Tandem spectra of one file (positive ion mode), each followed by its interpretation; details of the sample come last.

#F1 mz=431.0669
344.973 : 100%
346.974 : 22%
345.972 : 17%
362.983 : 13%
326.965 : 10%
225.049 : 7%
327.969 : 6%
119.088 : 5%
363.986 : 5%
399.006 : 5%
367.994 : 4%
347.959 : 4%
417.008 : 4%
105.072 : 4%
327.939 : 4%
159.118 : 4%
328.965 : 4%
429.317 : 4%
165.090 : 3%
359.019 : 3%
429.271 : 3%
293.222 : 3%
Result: Reads as inorganic or metal-containing ion. Elutes at 408 s.

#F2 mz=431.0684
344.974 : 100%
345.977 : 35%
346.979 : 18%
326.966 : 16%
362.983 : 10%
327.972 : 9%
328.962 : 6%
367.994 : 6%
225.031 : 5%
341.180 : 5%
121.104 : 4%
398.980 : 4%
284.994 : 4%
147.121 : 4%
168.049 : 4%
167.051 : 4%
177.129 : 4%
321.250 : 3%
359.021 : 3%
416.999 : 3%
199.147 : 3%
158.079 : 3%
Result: Reads as inorganic or metal-containing ion. Elutes at 414 s.

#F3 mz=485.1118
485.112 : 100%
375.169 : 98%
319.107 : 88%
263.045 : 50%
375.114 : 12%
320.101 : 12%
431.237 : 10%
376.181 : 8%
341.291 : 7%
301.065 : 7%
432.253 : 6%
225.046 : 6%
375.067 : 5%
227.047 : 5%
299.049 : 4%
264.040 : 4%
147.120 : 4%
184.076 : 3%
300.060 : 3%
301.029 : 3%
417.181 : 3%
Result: Best ion formula, uncertain: C23H21F3N2NaO3S+. This ion alone may not settle the call. Elutes at 428 s.

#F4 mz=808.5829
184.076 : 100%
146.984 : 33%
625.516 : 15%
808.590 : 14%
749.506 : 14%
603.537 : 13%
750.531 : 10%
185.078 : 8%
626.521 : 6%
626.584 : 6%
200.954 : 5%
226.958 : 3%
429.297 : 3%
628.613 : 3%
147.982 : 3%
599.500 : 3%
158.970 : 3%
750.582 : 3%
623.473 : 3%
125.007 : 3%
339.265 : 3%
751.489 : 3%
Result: Best ion formula, uncertain: C44H84NNaO8P+. Likely class: Glycerophospholipids. A better scan would help confirm this. Elutes at 488 s.

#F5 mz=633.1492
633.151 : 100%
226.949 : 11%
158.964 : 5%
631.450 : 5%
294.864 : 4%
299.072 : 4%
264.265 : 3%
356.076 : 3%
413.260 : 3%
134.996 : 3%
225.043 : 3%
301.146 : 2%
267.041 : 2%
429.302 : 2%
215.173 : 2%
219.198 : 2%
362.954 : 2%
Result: Reads as siloxane background ion. A better scan would help confirm this. Elutes at 491 s.

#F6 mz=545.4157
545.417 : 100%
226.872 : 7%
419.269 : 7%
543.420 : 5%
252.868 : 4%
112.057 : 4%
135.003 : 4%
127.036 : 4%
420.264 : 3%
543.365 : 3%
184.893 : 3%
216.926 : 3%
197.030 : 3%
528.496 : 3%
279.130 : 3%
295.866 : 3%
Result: Best ion formula, uncertain: C32H58NaO5+. A better scan would help confirm this. Elutes at 509 s.

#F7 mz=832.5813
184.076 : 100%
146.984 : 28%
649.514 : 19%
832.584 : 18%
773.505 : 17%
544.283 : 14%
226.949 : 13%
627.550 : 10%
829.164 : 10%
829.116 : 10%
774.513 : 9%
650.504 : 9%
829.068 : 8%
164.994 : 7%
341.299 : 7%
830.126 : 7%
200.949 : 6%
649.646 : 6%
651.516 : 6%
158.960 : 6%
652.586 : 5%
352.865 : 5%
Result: Likely formula C48H82NO8P ([M+H]+, ion C48H83NO8P+). Elutes at 512 s.

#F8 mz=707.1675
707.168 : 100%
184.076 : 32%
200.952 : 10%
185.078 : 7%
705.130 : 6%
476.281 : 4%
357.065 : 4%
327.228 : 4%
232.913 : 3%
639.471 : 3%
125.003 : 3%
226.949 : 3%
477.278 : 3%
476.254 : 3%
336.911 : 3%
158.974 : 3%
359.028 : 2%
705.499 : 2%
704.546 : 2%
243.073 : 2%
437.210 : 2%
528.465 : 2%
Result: Reads as siloxane background ion. A better scan would help confirm this. Elutes at 514 s.

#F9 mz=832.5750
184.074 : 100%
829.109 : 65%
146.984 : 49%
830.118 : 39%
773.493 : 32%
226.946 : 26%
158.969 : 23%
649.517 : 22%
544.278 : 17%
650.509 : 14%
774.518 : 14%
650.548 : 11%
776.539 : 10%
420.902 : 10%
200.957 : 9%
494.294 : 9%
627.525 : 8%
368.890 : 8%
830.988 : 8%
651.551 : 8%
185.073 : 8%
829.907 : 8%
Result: Likely the lipid PC 40:7 (C48H82NO8P, [M+H]+). A better scan would help confirm this. Elutes at 516 s.

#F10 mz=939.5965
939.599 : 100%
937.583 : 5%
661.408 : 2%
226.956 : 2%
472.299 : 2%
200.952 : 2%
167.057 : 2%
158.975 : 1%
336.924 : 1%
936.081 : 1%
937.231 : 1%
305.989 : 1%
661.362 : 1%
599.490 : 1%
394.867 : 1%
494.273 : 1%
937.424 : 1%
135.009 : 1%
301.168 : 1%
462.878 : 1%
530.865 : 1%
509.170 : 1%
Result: Best ion formula, uncertain: C51H88O13P+. A better scan would help confirm this. Elutes at 519 s.

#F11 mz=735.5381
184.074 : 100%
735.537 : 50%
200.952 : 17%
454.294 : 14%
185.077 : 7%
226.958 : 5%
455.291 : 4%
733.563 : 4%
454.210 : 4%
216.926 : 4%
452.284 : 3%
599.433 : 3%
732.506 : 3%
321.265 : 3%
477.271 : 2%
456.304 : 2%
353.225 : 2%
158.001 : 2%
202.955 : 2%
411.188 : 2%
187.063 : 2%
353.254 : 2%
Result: A weak lead: SM 37:6;O2, C42H75N2O6P, [M+H]+. Elutes at 521 s.

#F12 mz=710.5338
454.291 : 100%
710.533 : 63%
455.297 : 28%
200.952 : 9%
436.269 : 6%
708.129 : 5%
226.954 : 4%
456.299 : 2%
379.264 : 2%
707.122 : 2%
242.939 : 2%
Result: Likely formula C42H73NO6 ([M+Na]+, ion C42H73NNaO6+). A better scan would help confirm this. Elutes at 538 s.
Possible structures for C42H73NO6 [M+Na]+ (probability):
  CCCCCCCCCCCCCCCC(=O)OC1CCC2(C)C(CCC3C2CC(O)C2(C)C(C(C)CCC(=O)NCC(=O)O)CCC32)C1: 0.29
  CCCCCCCCCCCCCCCC(=O)OC1CCC2(C)C(C1)CC(O)C1C2CCC2(C)C(C(C)CCC(=O)NCC(=O)O)CCC12 (in silico): 0.08
  CCCCCCCCCCCCCCCC(=O)OC1CC2CC(O)CCC2(C)C2CCC3(C)C(C(C)CCC(=O)NCC(=O)O)CCC3C12 (in silico): 0.03
  none of these: 0.60

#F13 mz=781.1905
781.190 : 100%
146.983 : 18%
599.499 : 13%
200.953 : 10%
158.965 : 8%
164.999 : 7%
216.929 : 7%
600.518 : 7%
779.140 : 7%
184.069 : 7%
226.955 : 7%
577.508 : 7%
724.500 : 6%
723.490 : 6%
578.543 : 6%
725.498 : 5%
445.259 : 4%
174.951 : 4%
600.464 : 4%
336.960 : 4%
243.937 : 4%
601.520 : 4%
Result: Reads as siloxane background ion. A better scan would help confirm this. Elutes at 539 s.

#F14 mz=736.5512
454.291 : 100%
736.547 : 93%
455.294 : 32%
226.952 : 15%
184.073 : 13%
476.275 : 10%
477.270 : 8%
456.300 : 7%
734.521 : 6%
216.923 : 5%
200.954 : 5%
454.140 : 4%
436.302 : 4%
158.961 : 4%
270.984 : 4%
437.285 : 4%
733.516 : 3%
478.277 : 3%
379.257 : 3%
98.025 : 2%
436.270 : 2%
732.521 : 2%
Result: Best ion formula, uncertain: C44H75NNaO6+. A better scan would help confirm this. Elutes at 540 s.

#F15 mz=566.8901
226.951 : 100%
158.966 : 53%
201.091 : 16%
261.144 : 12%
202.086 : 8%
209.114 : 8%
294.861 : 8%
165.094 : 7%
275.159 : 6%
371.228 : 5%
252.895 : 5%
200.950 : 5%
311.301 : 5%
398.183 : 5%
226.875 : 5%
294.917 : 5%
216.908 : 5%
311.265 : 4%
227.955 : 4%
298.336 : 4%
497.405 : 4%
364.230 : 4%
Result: Reads as salt cluster ion (C8O8F12Na5+). Elutes at 541 s.

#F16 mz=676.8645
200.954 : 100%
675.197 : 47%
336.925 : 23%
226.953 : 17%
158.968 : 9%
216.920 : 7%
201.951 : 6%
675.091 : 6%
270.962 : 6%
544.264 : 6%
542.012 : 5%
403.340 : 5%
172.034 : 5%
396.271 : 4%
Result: Reads as inorganic or metal-containing ion. Elutes at 545 s.

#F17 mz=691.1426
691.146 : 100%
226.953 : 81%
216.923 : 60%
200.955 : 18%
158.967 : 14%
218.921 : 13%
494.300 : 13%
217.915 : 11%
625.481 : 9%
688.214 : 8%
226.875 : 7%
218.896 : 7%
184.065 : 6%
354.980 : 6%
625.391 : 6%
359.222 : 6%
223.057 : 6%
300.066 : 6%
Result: Reads as inorganic or metal-containing ion. A better scan would help confirm this. Elutes at 547 s.

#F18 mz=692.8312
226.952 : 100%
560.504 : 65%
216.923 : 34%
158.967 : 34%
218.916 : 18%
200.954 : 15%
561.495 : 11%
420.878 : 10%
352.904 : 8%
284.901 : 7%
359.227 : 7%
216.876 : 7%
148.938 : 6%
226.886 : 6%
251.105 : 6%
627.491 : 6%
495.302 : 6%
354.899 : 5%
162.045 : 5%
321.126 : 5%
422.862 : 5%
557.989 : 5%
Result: Reads as inorganic or metal-containing ion. Elutes at 564 s.

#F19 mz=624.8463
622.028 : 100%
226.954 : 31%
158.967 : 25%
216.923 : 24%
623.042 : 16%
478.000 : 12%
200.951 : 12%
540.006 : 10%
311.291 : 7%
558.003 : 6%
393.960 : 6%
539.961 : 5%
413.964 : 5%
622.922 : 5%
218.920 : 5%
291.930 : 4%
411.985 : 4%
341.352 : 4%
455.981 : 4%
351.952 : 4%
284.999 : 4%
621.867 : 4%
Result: Reads as inorganic or metal-containing ion. A better scan would help confirm this. Elutes at 576 s.

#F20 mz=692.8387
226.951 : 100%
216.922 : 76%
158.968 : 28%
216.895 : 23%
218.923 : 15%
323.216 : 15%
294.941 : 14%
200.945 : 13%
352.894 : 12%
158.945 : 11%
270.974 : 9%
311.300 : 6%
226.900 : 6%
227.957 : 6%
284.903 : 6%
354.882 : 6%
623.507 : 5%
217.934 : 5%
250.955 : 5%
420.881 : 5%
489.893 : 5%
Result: Reads as inorganic or metal-containing ion. Elutes at 578 s.

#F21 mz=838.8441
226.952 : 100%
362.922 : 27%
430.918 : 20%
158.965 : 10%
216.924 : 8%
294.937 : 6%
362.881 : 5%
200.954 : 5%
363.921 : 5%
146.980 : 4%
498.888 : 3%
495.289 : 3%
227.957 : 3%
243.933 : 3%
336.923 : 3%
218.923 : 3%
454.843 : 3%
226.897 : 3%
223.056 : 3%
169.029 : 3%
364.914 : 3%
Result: Reads as salt cluster ion (C12H8O20F6Na11+). Elutes at 580 s.

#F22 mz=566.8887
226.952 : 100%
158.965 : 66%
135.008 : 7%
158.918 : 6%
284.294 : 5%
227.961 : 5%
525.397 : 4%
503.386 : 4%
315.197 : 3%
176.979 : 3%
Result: Reads as inorganic or metal-containing ion. Elutes at 582 s.

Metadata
Source given for the study: animalia
Acquired on: maXis
Preparation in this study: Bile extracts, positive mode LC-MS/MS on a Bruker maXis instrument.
Method: positive mode LC-MS/MS, maXis
Material: bile
Data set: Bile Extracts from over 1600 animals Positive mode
Tags: Bile Acids, Animals, Bile Salts
